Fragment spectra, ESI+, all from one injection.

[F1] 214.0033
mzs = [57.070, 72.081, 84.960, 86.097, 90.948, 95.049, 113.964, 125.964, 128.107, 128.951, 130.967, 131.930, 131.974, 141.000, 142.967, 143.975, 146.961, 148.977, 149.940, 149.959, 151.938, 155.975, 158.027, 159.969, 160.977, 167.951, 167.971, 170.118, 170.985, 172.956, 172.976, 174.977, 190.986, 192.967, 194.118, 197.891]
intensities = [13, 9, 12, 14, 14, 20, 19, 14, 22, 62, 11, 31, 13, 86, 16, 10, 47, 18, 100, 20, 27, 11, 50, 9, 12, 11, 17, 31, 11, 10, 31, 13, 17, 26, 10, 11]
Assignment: Likely inorganic or metal-containing ion. Confidence 0.80. RT 0.3 min.

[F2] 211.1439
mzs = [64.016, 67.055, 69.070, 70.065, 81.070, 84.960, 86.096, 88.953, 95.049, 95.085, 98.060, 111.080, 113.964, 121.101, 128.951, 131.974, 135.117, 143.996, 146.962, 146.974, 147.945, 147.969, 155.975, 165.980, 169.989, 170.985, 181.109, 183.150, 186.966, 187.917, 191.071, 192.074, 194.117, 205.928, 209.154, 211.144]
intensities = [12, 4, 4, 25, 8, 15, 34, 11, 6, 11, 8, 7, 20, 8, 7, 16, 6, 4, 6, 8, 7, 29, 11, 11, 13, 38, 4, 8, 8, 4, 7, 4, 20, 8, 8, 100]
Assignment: Ion formula probably C11H19N2O2+. RT 0.3 min.

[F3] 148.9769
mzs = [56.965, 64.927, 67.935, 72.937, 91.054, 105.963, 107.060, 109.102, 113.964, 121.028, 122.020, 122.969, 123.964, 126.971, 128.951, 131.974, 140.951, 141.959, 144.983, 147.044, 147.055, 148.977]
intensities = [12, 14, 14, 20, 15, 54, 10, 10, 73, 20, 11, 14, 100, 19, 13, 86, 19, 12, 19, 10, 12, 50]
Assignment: Likely inorganic or metal-containing ion. Confidence 0.80. RT 0.3 min.

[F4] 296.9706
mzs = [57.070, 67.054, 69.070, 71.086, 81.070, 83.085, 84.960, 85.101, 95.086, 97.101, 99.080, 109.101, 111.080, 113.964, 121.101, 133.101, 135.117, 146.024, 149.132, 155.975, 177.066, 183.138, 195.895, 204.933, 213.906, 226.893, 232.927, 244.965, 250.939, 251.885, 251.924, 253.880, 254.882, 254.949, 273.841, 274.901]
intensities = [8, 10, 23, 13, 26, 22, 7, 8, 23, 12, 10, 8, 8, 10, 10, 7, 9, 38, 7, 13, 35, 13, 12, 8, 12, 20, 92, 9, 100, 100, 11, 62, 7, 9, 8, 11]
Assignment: Likely inorganic or metal-containing ion. Confidence 0.80. RT 0.4 min.

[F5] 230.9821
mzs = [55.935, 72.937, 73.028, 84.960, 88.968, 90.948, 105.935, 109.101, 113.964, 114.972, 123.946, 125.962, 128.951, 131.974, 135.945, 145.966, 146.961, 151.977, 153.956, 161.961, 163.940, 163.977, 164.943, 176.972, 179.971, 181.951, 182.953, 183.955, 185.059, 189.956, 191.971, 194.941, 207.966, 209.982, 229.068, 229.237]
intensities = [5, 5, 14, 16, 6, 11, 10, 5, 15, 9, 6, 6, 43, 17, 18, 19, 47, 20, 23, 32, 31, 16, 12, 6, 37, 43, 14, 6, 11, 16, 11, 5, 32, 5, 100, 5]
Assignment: Likely inorganic or metal-containing ion. Confidence 0.80. RT 0.4 min.

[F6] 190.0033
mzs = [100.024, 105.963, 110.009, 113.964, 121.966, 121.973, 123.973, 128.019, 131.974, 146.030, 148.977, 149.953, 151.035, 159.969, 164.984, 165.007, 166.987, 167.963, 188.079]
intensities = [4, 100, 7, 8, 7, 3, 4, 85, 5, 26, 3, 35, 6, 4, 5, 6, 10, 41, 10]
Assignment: Likely inorganic or metal-containing ion. Confidence 0.80. RT 0.4 min.

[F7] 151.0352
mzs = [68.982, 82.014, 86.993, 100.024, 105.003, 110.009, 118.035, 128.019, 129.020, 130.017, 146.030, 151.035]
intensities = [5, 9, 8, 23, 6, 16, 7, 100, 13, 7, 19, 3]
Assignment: Probably not a sample metabolite as such: magnesium adduct ion, MgC5H7N2O2+. Confidence 0.79. RT 0.4 min.

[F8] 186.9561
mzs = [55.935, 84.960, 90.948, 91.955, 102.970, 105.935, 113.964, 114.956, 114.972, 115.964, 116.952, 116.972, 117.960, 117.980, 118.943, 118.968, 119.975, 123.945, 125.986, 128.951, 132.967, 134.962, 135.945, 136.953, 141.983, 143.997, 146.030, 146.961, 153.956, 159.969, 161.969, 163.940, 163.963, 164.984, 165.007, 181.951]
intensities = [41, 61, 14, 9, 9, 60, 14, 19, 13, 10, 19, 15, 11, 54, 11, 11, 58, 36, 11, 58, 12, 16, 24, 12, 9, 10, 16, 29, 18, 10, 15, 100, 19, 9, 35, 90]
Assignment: Likely inorganic or metal-containing ion. Confidence 0.65. RT 0.4 min.

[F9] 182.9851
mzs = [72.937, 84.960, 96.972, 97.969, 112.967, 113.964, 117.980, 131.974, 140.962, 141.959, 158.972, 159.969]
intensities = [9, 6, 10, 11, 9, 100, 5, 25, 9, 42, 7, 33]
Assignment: Likely inorganic or metal-containing ion. Confidence 0.80. RT 0.5 min.

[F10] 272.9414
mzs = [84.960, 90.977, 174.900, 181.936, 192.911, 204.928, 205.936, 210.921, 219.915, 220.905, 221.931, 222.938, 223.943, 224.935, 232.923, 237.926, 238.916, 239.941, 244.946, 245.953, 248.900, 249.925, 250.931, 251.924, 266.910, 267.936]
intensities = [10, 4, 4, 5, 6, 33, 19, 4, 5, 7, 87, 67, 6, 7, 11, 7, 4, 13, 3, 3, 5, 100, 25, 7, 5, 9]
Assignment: Likely inorganic or metal-containing ion. Confidence 0.80. RT 0.5 min.

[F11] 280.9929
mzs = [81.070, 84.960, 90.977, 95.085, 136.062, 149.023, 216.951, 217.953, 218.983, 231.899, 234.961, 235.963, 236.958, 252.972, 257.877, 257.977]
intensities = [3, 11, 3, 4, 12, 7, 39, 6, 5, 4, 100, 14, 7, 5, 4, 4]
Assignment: Likely inorganic or metal-containing ion. Confidence 0.80. RT 0.5 min.

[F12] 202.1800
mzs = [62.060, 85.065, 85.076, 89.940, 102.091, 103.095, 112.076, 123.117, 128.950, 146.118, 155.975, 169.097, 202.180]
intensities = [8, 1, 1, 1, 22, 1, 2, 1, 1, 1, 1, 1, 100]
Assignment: Likely 4-Hydroxy-1-(2-hydroxyethyl)-2,2,6,6-tetramethylpiperidine, CC1(C)CC(O)CC(C)(C)N1CCO (C11H23NO2, [M+H]+). Class: Piperidines. Confidence 0.77. RT 0.5 min.
Candidates for C11H23NO2 [M+H]+, with the chance of each: 4-Hydroxy-1-(2-hydroxyethyl)-2,2,6,6-tetramethylpiperidine, CC1(C)CC(O)CC(C)(C)N1CCO (0.77); 1-(2-hydroxyethyl)-2,2,5,6-tetramethylpiperidin-4-ol, CC1C(O)CC(C)(C)N(CCO)C1C (0.04); 1-(2-hydroxyethyl)-2,2,5,5-tetramethylpiperidin-4-ol, CC1(C)CN(CCO)C(C)(C)CC1O (0.04); none of these (0.15)
Peak formulas, by exact mass: m/z 202.180 C11H24NO2+ (precursor); m/z 146.118 C7H16NO2+; m/z 123.117 C9H15+; m/z 102.091 C5H12NO+; m/z 62.060 C2H8NO+

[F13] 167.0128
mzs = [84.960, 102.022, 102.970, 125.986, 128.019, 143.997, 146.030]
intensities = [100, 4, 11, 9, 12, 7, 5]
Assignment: Likely inorganic or metal-containing ion. Confidence 0.80. RT 0.5 min.

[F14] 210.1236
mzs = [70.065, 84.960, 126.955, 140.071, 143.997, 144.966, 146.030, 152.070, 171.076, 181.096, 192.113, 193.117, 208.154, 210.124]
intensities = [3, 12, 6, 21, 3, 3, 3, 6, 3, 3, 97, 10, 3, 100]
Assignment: Precursor loses H2O to 192.113. Candidate ion formulas, none certain: C10H16N3O2+ (score 0.80, explains 44%). The first would be C10H15N3O2 as [M+H]+. Under C10H16N3O2+: peaks explained: 192.113 C10H14N3O+, 152.070 C8H10NO2+, 140.071 C7H10NO2+. RT 0.6 min.

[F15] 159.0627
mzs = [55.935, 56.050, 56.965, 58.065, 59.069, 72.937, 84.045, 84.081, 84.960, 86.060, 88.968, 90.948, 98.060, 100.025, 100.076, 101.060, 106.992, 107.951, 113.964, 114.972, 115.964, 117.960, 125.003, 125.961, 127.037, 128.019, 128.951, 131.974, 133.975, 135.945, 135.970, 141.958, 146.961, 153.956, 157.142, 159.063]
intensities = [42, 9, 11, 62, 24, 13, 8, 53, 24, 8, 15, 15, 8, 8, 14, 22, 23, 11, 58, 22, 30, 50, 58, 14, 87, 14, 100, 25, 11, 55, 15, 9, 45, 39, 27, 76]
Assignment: Precursor loses CH4O to 127.037. Fragments with one fitting formula: 86.060 C4H8NO+, 84.045 C4H6NO+, 56.050 C3H6N+. RT 0.6 min.

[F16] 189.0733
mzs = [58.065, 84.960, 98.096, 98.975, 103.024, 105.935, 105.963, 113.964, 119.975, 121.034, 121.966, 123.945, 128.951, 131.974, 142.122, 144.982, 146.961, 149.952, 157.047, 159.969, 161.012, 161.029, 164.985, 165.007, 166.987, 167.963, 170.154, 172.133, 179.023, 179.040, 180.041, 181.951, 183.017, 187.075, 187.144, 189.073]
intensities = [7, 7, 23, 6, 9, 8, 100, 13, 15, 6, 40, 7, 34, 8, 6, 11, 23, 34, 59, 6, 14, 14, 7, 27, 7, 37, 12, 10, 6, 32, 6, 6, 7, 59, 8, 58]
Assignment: Precursor loses CH4O to 157.047. Fragments with one fitting formula: 58.065 C3H8N+. RT 0.6 min.

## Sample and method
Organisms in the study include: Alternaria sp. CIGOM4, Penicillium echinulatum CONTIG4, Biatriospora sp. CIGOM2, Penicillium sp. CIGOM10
Acquired on: Q Exactive Plus
Study design: Fungal strains from deep-sea sediments of the Gulf of Mexico were grown on rice medium under different temperature and light conditions (OSMAC) to explore chemical diversity and antimicrobial potential. Extracts were profiled by LC-MS/MS and molecular networking.
Material: fungal solid rice culture extract
Extract: methanol-chloroform 1:1, defatted with hexane
Data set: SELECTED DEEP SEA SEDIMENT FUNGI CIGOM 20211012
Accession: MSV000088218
